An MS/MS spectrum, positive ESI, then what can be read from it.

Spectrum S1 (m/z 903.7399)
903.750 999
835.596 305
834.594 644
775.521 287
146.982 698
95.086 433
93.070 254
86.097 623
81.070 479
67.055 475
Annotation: Fragments with one fitting formula: 95.086 C7H11+, 93.070 C7H9+, 86.097 C5H12N+, 81.070 C6H9+, 67.055 C5H7+. Elutes at 5.4 min.

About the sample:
Acquired on: Q Exactive Plus
Preparation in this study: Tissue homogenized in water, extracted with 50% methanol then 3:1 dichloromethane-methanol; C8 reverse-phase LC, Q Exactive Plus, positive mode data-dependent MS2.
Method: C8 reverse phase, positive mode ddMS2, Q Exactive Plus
Run type: pooled QC
Title: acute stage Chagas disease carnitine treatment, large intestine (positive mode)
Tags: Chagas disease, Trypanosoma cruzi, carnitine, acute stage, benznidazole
